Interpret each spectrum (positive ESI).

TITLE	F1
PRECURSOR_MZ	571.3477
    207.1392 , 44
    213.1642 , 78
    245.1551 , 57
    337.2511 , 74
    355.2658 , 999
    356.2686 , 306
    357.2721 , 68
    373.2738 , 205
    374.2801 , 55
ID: Ion formula C30H51O10+; adduct and structure open. RT = 251 s

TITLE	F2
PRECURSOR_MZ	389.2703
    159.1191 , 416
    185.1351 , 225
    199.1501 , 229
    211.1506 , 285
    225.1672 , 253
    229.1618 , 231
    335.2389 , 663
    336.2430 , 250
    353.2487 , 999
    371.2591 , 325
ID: Ion formula C24H37O4+; adduct and structure open. Class: Steroids and steroid derivatives. This scan alone may not settle the call. (p = 0.94). RT = 269 s.
Assigned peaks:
199.1501 = C15H19+ loss of C9H18O4
335.2389 = C24H31O+ loss of 3 H2O
353.2487 = C24H33O2+ loss of 2 H2O
371.2591 = C24H35O3+ loss of H2O

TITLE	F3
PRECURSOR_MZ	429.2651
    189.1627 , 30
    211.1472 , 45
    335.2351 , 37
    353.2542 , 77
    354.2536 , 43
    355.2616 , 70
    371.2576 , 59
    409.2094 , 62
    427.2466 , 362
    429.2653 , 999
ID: Ion formula C24H38NaO5+; adduct and structure open. This scan alone may not settle the call. RT = 275 s

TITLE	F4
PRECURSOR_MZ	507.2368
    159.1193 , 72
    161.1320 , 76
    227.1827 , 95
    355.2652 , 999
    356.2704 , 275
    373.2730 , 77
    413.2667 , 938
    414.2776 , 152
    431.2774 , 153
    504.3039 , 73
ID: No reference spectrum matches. No formula scored well. RT = 281 s

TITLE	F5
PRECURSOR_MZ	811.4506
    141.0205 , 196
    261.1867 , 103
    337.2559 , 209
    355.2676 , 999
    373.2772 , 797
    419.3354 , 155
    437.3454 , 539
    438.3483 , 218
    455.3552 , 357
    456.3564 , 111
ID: Best ion formula, uncertain: C42H67O15+. (p = 0.67). RT = 286 s.
Assigned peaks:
261.1867 = C17H25O2+
337.2559 = C24H33O+
373.2772 = C24H37O3+
419.3354 = C23H47O6+
437.3454 = C30H45O2+
455.3552 = C30H47O3+

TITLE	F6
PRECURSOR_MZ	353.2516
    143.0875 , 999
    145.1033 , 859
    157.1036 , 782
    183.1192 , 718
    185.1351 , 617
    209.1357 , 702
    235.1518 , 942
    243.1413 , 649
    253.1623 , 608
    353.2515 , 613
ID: Best ion formula, uncertain: C24H33O2+. This scan alone may not settle the call. Some main peaks are unassigned, so the spectrum may be mixed. RT = 292 s

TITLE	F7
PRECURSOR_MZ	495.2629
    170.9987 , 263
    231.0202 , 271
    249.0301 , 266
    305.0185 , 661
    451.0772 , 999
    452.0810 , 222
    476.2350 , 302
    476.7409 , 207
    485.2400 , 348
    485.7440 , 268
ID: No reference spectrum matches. No formula scored well. RT = 320 s

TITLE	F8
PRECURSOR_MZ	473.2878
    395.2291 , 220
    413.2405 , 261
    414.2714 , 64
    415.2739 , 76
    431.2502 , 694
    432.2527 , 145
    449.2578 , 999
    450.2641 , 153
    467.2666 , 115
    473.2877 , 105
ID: Best ion formula, uncertain: C26H42NaO6+. This scan alone may not settle the call. Some main peaks are unassigned, so the spectrum may be mixed. RT = 350 s

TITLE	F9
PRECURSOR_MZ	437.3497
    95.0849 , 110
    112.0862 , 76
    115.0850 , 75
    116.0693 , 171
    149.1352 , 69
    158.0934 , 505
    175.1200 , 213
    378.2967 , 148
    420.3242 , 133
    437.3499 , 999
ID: Probably FA 18:2 amide of arginine, C24H44N4O3, as [M+H]+. (p = 0.74). RT = 360 s.
Assigned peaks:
95.0849 = C7H11+
112.0862 = C5H10N3+
158.0934 = C6H12N3O2+
175.1200 = C6H15N4O2+
420.3242 = C24H42N3O3+ loss of NH3
437.3499 = C24H45N4O3+ (precursor)

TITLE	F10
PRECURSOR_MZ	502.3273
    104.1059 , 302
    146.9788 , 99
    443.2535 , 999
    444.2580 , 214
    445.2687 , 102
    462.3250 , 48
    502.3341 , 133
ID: Likely formula C24H50NO6P ([M+Na]+, ion C24H50NNaO6P+). Class: Glycerophospholipids. (p = 0.99). RT = 401 s.
Assigned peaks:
443.2535 = C21H41NaO6P+ loss of C3H9N
445.2687 = C21H43NaO6P+ loss of C3H7N
502.3341 = C24H50NNaO6P+ (precursor)

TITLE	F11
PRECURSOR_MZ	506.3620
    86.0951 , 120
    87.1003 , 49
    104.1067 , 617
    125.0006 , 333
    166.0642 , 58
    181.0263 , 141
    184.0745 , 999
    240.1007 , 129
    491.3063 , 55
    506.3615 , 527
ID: Tentatively the lipid LPC O-18:2 (C26H52NO6P, [M+H]+). (p = 0.51). RT = 409 s.
Assigned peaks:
104.1067 = C5H14NO+
125.0006 = C2H6O4P+
166.0642 = C5H13NO3P+
181.0263 = C5H10O5P+
184.0745 = C5H15NO4P+
240.1007 = C8H19NO5P+
506.3615 = C26H53NO6P+ (precursor)

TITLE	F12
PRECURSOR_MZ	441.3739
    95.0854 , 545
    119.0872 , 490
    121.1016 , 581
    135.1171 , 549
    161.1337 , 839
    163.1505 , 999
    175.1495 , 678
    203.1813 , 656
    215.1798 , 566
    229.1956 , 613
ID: Ion formula C30H49O2+; adduct and structure open. (p = 1.00). RT = 435 s.
Assigned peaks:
95.0854 = C7H11+
121.1016 = C9H13+
135.1171 = C10H15+
161.1337 = C12H17+
175.1495 = C13H19+
203.1813 = C15H23+
215.1798 = C16H23+
229.1956 = C17H25+

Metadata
Species: Acinonyx jubatus
Mass spectrometer: maXis
Study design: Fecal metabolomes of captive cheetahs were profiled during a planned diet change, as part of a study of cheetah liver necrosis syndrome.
Material: feces
Extract: 50% methanol
Treatment: diet transition phase 3
Method: C18 UHPLC, maXis Q-TOF, positive mode
Study: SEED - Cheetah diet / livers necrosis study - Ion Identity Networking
